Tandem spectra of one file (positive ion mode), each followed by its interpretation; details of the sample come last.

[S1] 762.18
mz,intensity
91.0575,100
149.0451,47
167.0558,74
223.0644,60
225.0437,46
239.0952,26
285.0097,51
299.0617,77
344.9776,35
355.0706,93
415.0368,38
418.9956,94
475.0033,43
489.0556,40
Likely siloxane background ion. tR 723 s.

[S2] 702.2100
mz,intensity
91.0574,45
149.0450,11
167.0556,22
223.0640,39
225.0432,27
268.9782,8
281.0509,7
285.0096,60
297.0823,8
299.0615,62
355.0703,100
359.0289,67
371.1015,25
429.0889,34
Likely siloxane background ion. tR 719 s.

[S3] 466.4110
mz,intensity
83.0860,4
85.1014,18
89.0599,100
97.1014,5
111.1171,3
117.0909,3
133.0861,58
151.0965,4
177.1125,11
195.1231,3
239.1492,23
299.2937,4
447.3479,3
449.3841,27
By mass alone: 133.0861 C6H13O3+, 97.1014 C7H13+, 89.0599 C4H9O2+, 85.1014 C6H13+. Possible markers: 133.0861 (polyethylene glycol unit), 89.0599 (polyethylene glycol unit). tR 694 s.

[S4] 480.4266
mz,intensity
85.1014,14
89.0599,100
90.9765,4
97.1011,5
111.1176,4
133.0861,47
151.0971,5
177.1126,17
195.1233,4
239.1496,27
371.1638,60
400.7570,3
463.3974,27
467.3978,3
By mass alone: 151.0971 C6H15O4+, 133.0861 C6H13O3+, 97.1011 C7H13+, 89.0599 C4H9O2+, 85.1014 C6H13+. Possible markers: 133.0861 (polyethylene glycol unit), 89.0599 (polyethylene glycol unit). tR 713 s.

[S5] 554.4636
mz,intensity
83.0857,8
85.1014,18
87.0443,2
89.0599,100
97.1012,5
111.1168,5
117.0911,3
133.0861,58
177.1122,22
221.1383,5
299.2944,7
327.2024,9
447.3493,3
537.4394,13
By mass alone: 133.0861 C6H13O3+, 89.0599 C4H9O2+, 85.1014 C6H13+, 83.0857 C6H11+. Possible markers: 133.0861 (polyethylene glycol unit), 89.0599 (polyethylene glycol unit). tR 694 s.

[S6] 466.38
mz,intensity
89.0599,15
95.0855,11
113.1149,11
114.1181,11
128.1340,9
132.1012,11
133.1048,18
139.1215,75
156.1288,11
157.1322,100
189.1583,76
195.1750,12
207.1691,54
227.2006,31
By mass alone: 95.0855 C7H11+, 89.0599 C4H9O2+. tR 688 s.

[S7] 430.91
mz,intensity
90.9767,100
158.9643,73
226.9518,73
Likely inorganic or metal-containing ion. tR 712 s.

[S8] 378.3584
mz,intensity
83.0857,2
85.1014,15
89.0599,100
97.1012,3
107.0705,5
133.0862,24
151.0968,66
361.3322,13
By mass alone: 151.0968 C6H15O4+, 133.0862 C6H13O3+, 107.0705 C4H11O3+, 89.0599 C4H9O2+, 85.1014 C6H13+. Possible markers: 133.0862 (polyethylene glycol unit), 89.0599 (polyethylene glycol unit). tR 696 s.

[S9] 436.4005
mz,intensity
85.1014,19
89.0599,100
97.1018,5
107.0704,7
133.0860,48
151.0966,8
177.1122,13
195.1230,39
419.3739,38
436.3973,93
By mass alone: 151.0966 C6H15O4+, 133.0860 C6H13O3+, 107.0704 C4H11O3+, 89.0599 C4H9O2+, 85.1014 C6H13+. Possible markers: 133.0860 (polyethylene glycol unit), 89.0599 (polyethylene glycol unit). tR 713 s.

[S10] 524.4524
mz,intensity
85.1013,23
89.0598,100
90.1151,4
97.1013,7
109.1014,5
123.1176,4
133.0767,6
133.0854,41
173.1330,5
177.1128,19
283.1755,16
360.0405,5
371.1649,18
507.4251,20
By mass alone: 133.0767 C8H9N2+, 97.1013 C7H13+, 89.0598 C4H9O2+, 85.1013 C6H13+. Possible markers: 89.0598 (polyethylene glycol unit). tR 712 s.

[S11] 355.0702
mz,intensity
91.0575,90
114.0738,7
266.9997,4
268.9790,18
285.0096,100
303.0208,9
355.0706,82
Likely siloxane background ion. tR 690 s.

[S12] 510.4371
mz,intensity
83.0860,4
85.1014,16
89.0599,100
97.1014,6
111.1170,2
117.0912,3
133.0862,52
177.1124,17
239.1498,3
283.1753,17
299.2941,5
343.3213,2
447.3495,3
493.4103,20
By mass alone: 133.0862 C6H13O3+, 97.1014 C7H13+, 89.0599 C4H9O2+, 85.1014 C6H13+. Possible markers: 133.0862 (polyethylene glycol unit), 89.0599 (polyethylene glycol unit). tR 694 s.

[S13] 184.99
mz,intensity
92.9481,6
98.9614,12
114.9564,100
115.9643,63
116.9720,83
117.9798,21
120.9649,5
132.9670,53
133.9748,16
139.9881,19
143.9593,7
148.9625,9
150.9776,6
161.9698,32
Likely inorganic or metal-containing ion. tR 691 s.

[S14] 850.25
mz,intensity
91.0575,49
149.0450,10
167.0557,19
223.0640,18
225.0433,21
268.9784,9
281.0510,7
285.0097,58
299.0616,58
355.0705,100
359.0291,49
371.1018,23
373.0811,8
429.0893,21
Likely siloxane background ion. tR 698 s.

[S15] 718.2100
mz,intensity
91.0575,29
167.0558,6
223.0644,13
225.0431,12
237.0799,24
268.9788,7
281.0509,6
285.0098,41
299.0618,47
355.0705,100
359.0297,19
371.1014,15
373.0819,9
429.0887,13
Likely siloxane background ion. tR 701 s.

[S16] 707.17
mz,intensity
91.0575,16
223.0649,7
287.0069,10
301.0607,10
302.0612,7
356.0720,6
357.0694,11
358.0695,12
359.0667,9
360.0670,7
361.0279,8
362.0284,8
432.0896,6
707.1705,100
No confident match or formula. tR 719 s.

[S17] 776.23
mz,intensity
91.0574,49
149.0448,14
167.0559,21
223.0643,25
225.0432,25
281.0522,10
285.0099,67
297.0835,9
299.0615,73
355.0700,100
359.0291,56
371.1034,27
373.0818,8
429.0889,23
Likely siloxane background ion. tR 704 s.

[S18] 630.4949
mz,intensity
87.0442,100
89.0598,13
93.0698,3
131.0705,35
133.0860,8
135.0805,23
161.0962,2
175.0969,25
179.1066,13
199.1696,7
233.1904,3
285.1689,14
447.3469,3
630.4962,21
By mass alone: 135.0805 C9H11O+, 133.0860 C6H13O3+, 131.0705 C6H11O3+, 89.0598 C4H9O2+, 87.0442 C4H7O2+. tR 714 s.

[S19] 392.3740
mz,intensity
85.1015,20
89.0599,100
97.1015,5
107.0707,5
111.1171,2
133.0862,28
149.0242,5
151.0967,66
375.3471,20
By mass alone: 151.0967 C6H15O4+, 133.0862 C6H13O3+, 107.0707 C4H11O3+, 89.0599 C4H9O2+, 85.1015 C6H13+. Possible markers: 133.0862 (polyethylene glycol unit), 89.0599 (polyethylene glycol unit). tR 714 s.

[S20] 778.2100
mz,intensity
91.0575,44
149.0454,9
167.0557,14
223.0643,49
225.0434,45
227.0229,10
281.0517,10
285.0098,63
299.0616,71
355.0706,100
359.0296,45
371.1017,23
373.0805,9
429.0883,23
Likely siloxane background ion. tR 693 s.

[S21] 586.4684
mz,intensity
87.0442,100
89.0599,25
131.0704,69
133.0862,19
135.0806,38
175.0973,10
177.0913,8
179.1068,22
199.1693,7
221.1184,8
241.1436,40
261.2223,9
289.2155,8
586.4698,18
By mass alone: 135.0806 C9H11O+, 133.0862 C6H13O3+, 131.0704 C6H11O3+, 89.0599 C4H9O2+, 87.0442 C4H7O2+. Possible markers: 133.0862 (polyethylene glycol unit), 89.0599 (polyethylene glycol unit). tR 717 s.

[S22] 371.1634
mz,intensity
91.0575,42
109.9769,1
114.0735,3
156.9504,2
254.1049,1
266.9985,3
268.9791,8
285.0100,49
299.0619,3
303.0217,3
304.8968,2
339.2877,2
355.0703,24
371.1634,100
Likely siloxane background ion. tR 705 s.

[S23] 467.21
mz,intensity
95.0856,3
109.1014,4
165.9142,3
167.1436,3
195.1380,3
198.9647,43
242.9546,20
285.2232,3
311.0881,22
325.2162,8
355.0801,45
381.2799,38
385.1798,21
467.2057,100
By mass alone: 167.1436 C11H19O+, 109.1014 C8H13+, 95.0856 C7H11+. tR 700 s.

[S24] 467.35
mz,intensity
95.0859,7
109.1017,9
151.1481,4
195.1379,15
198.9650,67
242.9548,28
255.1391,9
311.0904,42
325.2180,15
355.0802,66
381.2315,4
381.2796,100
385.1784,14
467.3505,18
By mass alone: 109.1017 C8H13+, 95.0859 C7H11+. tR 699 s.

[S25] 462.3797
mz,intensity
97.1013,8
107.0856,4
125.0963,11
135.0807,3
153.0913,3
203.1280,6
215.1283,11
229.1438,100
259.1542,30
By mass alone: 125.0963 C8H13O+, 97.1013 C7H13+. tR 692 s.

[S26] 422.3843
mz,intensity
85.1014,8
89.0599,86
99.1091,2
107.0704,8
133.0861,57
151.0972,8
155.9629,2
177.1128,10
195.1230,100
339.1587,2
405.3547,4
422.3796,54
By mass alone: 133.0861 C6H13O3+, 107.0704 C4H11O3+, 89.0599 C4H9O2+, 85.1014 C6H13+. Possible markers: 133.0861 (polyethylene glycol unit), 89.0599 (polyethylene glycol unit). tR 692 s.

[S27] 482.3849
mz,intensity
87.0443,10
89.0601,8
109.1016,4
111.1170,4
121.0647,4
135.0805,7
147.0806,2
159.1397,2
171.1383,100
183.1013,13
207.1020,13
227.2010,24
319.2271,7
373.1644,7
By mass alone: 171.1383 C10H19O2+, 135.0805 C9H11O+, 89.0601 C4H9O2+, 87.0443 C4H7O2+. tR 701 s.

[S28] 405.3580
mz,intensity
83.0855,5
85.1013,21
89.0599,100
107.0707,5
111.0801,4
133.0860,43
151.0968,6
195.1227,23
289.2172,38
By mass alone: 151.0968 C6H15O4+, 133.0860 C6H13O3+, 89.0599 C4H9O2+, 85.1013 C6H13+, 83.0855 C6H11+. Possible markers: 133.0860 (polyethylene glycol unit), 89.0599 (polyethylene glycol unit). tR 696 s.

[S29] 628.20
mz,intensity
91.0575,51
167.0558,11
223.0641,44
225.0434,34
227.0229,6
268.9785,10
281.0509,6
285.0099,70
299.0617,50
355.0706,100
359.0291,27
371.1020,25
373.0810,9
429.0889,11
Likely siloxane background ion. tR 692 s.

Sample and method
Source given for the study: environmental samples
Acquired on: Q Exactive
Material: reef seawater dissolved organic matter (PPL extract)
Setting: coral reef, Moorea
Extract: solid-phase extraction (PPL)
Title: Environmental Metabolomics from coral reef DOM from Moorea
